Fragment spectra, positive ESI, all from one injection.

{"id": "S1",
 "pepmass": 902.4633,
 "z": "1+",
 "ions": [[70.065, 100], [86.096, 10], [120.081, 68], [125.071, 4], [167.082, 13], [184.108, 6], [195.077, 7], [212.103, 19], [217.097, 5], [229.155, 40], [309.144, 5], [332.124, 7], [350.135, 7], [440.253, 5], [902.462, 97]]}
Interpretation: [M+H]+ of C42H63N9O13; a weak lead is CCC(C)C(NC(=O)C1CCCN1C(=O)C(CC(N)=O)NC(=O)C1CCCN1C(=O)C(NC(=O)C(CC(=O)O)NC(=O)C(CO)NC(=O)C(N)Cc1ccccc1)C(C)CC)C(=O)O or something close to it. Estimated probability 0.51. Eluted at 267 s.
Ranked candidates for C42H63N9O13 [M+H]+: CCC(C)C(NC(=O)C1CCCN1C(=O)C(CC(N)=O)NC(=O)C1CCCN1C(=O)C(NC(=O)C(CC(=O)O)NC(=O)C(CO)NC(=O)C(N)Cc1ccccc1)C(C)CC)C(=O)O 28%; CCC(C)C(NC(=O)C(CC(=O)O)NC(=O)C(CO)NC(=O)C(N)Cc1ccccc1)C(=O)N1CCCC1C(=O)NC(CC(N)=O)C(=O)N1CCCC1C(=O)NC(CC(C)C)C(=O)O (in silico) 3%; something else 69%
Peaks: 902.462 = C42H64N9O13+ precursor; 309.144 = C15H21N2O5+; 229.155 = C11H21N2O3+; 217.097 = C12H13N2O2+; 212.103 = C9H14N3O3+; 195.077 = C9H11N2O3+; 184.108 = C8H14N3O2+; 167.082 = C8H11N2O2+; 125.071 = C6H9N2O+; 120.081 = C8H10N+; 86.096 = C5H12N+; 70.065 = C4H8N+

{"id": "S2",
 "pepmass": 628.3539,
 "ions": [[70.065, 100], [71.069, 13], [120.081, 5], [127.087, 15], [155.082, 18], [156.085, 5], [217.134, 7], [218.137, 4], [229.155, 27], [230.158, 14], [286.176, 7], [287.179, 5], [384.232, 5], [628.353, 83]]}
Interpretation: [M+H]+ of C32H46N6O7; a weak lead is Isoleucine, L-prolyl-phenylalanyl-prolylglycyl-prolyl-, CCC(C)C(NC(=O)C1CCCN1C(=O)CNC(=O)C1CCCN1C(=O)C(Cc1ccccc1)NC(=O)C1CCCN1)C(=O)O or something close to it. Likely class: Polypeptides. The selected precursor is its M+1 isotope peak. Estimated probability 0.67. Eluted at 267 s.

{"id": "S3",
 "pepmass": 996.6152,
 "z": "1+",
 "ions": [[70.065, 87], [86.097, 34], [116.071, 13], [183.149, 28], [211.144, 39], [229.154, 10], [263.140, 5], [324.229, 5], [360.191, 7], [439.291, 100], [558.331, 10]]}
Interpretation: Low-mass fragments fit 116.071 C5H10NO2+, 86.097 C5H12N+, 70.065 C4H8N+. Often a marker: 86.097 (leucine or isoleucine immonium), 70.065 (proline immonium); isomers are possible. Eluted at 267 s.

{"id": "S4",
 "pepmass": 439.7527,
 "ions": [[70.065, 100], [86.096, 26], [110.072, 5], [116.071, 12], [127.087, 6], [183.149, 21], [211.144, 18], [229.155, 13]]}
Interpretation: Low-mass fragments fit 127.087 C6H11N2O+, 116.071 C5H10NO2+, 86.096 C5H12N+, 70.065 C4H8N+. Often a marker: 86.096 (leucine or isoleucine immonium), 70.065 (proline immonium); isomers are possible. Eluted at 267 s.

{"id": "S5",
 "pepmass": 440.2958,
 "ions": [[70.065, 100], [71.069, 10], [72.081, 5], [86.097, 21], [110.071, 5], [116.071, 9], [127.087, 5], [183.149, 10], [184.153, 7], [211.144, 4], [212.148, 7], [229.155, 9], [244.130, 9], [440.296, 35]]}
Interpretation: Ion C22H39N4O5+, likely [M+H]+ of C22H38N4O5; structure open. Likely class: Polypeptides. The selected precursor is its M+1 isotope peak. Estimated probability 0.93. Eluted at 268 s.

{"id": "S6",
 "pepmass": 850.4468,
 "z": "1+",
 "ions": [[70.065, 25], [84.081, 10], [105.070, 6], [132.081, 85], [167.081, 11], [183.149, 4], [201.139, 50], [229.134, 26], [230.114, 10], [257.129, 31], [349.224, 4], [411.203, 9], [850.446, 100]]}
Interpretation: Tentative composition C42H60N9O10+. Estimated probability 0.51. Eluted at 268 s.
Peaks: 850.446 = C42H60N9O10+ precursor; 257.129 = C15H17N2O2+; 230.114 = C9H16N3O4+; 229.134 = C14H17N2O+; 201.139 = C13H17N2+; 183.149 = C10H19N2O+; 167.081 = C8H11N2O2+; 132.081 = C9H10N+; 105.070 = C8H9+; 84.081 = C5H10N+; 70.065 = C4H8N+

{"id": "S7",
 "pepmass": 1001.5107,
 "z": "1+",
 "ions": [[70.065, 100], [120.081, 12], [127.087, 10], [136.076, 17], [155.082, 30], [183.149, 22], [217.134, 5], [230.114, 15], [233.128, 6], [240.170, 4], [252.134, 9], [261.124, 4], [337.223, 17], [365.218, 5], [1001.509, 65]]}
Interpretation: [M+H]+ of C50H68N10O12; a weak lead is CCC(C)C(NC(=O)C1CCCN1C(=O)CNC(=O)C1CCCN1C(=O)C(Cc1ccccc1)NC(=O)C1CCCN1C(=O)C(N)Cc1ccc(O)cc1)C(=O)N1CCCC1C(=O)NC(CC(N)=O)C(=O)O or something close to it. Estimated probability 0.51. Eluted at 269 s.
Ranked candidates for C50H68N10O12 [M+H]+: CCC(C)C(NC(=O)C1CCCN1C(=O)CNC(=O)C1CCCN1C(=O)C(Cc1ccccc1)NC(=O)C1CCCN1C(=O)C(N)Cc1ccc(O)cc1)C(=O)N1CCCC1C(=O)NC(CC(N)=O)C(=O)O 41%; something else 59%
Peaks: 1001.509 = C50H69N10O12+ precursor; 261.124 = C14H17N2O3+; 252.134 = C12H18N3O3+; 240.170 = C12H22N3O2+; 233.128 = C13H17N2O2+; 230.114 = C9H16N3O4+; 217.134 = C13H17N2O+; 183.149 = C10H19N2O+; 155.082 = C7H11N2O2+; 136.076 = C8H10NO+; 127.087 = C6H11N2O+; 120.081 = C8H10N+; 70.065 = C4H8N+

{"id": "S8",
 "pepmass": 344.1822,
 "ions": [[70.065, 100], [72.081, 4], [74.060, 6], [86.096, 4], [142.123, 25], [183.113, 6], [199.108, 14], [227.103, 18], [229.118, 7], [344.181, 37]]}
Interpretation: [M+H]+ of C15H25N3O6; a weak lead is Pro-Glu-Val, CC(C)C(NC(=O)C(CCC(=O)O)NC(=O)C1CCCN1)C(=O)O or something close to it. Estimated probability 0.51. Eluted at 272 s.
Ranked candidates for C15H25N3O6 [M+H]+: Pro-Glu-Val, CC(C)C(NC(=O)C(CCC(=O)O)NC(=O)C1CCCN1)C(=O)O 41%; something else 59%
Peaks: 344.181 = C15H26N3O6+ precursor; 229.118 = C10H17N2O4+; 227.103 = C10H15N2O4+; 199.108 = C9H15N2O3+; 183.113 = C9H15N2O2+; 142.123 = C8H16NO+; 86.096 = C5H12N+; 74.060 = C3H8NO+; 72.081 = C4H10N+; 70.065 = C4H8N+

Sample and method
Source: Pseudomonas aeruginosa
Instrument: Q Exactive
Sample: medium: Lysogeny Broth (LB); extract: ethyl acetate then methanol; strain: isolate VVP39; health: cystic fibrosis clinical isolate; material: culture
Study: P aeruginosa specialized metabolome
